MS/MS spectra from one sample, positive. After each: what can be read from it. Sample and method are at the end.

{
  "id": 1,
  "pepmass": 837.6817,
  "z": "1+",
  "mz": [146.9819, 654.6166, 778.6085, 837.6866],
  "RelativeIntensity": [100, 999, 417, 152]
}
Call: Likely the lipid SM 42:1;O2 (C47H95N2O6P, [M+Na]+). RT = 24.5 min.
Assigned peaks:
m/z 146.9819 C2H5NaO4P+
m/z 778.6085 C44H86NNaO6P+
m/z 837.6866 C47H95N2NaO6P+ precursor

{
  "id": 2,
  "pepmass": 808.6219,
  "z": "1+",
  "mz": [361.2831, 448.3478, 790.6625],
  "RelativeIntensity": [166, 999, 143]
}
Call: Composition C47H87NO7P+; not identified further. Likely class: Glycerophospholipids. This scan alone may not settle the call. RT = 24.1 min

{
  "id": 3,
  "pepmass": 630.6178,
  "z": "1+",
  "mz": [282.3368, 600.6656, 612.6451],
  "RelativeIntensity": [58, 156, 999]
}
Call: Likely inorganic or metal-containing ion. RT = 24.5 min

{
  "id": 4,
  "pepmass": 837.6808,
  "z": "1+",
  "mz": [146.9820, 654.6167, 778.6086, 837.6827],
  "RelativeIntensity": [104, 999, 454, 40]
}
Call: Likely the lipid SM 42:1;O2 (C47H95N2O6P, [M+Na]+). RT = 24.2 min.
Assigned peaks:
m/z 146.9820 C2H5NaO4P+
m/z 778.6086 C44H86NNaO6P+
m/z 837.6827 C47H95N2NaO6P+ precursor

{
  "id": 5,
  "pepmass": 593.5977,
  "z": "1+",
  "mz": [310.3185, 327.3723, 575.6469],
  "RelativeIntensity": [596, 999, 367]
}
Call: Best ion formula, uncertain: C38H77N2O2+. This scan alone may not settle the call. RT = 24.0 min.
Candidates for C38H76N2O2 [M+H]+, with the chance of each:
0.29 CCCCCCCCCCCCCCCCCC(=O)NCCNC(=O)CCCCCCCCCCCCCCCCC
0.71 not listed
Assigned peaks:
m/z 327.3723 C21H47N2+

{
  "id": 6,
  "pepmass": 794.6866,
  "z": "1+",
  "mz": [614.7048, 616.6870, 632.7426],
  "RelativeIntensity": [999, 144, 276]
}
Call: Composition C48H92NO7+; not identified further. This scan alone may not settle the call. Much of the strong signal is not assigned to this ion. RT = 24.4 min

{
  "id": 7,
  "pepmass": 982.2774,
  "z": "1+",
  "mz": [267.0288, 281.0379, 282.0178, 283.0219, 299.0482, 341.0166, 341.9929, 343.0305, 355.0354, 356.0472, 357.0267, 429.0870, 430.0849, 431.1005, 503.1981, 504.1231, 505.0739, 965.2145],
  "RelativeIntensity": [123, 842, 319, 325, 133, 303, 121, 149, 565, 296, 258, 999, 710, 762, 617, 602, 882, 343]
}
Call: Best ion formula, uncertain: C43H52NO25+. This scan alone may not settle the call. RT = 24.7 min.
Assigned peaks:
m/z 341.9929 C8H8NO14+
m/z 343.0305 C13H11O11+
m/z 355.0354 C7H15O16+
m/z 356.0472 C10H14NO13+
m/z 429.0870 C14H21O15+
m/z 431.1005 C24H17NO7+•
m/z 504.1231 C34H18NO4+

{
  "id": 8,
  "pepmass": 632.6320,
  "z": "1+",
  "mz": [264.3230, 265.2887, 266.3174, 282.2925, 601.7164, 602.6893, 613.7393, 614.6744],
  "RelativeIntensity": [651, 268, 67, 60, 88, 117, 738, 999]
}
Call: Likely inorganic or metal-containing ion. This scan alone may not settle the call. RT = 24.5 min

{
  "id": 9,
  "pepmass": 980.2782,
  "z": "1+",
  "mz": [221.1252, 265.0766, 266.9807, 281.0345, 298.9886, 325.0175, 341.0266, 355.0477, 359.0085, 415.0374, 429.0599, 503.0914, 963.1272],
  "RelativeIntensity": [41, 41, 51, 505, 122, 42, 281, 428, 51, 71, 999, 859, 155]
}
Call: Likely formula C45H51NO22 ([M+Na]+, ion C45H51NNaO22+). This scan alone may not settle the call. RT = 24.7 min.
Assigned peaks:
m/z 281.0345 C5H13O13+
m/z 298.9886 C7H7O13+
m/z 341.0266 C15H10NaO8+
m/z 355.0477 C9H16NaO13+

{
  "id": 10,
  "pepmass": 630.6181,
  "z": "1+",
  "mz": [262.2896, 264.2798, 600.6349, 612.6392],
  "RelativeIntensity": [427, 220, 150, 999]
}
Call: Composition C42H80NO2+; not identified further. This scan alone may not settle the call. Much of the strong signal is not assigned to this ion. RT = 24.6 min

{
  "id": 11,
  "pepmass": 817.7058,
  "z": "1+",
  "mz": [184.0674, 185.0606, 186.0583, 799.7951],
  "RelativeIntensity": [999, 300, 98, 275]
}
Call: Best ion formula, uncertain: C47H96N2O6P+. What was isolated is the M+2 isotope of that ion. RT = 24.3 min

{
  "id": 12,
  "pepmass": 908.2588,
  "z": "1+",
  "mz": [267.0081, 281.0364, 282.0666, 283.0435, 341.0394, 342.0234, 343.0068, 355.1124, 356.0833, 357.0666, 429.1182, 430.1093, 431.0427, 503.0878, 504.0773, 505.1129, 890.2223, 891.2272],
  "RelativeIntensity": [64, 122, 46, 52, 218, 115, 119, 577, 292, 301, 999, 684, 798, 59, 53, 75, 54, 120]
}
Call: Likely siloxane background ion. This scan alone may not settle the call. RT = 24.2 min

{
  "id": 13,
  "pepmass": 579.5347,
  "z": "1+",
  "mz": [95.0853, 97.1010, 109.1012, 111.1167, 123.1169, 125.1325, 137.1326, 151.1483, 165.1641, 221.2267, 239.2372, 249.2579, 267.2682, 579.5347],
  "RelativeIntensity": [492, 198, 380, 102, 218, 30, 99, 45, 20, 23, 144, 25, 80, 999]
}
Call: Best ion formula, uncertain: C37H71O4+. RT = 24.4 min.
Assigned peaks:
m/z 95.0853 C7H11+
m/z 97.1010 C7H13+
m/z 109.1012 C8H13+
m/z 111.1167 C8H15+
m/z 123.1169 C9H15+
m/z 125.1325 C9H17+
m/z 137.1326 C10H17+
m/z 151.1483 C11H19+
m/z 165.1641 C12H21+
m/z 221.2267 C16H29+
m/z 239.2372 C16H31O+
m/z 249.2579 C18H33+
m/z 267.2682 C18H35O+
m/z 579.5347 C37H71O4+ precursor

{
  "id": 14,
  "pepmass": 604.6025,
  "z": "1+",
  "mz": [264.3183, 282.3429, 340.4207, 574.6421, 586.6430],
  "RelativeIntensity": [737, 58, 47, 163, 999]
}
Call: Best ion formula, uncertain: C40H78NO2+. This scan alone may not settle the call. Much of the strong signal is not assigned to this ion. RT = 24.5 min

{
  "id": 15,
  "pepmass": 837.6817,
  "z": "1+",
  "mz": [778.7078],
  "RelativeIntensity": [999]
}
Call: Composition C47H95N2NaO6P+; not identified further. This scan alone may not settle the call. RT = 24.5 min

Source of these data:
Mass spectrometer: LTQ Velos ETD
Run type: pooled QC
Method: LC-MS/MS lipidomics positive mode
Dataset: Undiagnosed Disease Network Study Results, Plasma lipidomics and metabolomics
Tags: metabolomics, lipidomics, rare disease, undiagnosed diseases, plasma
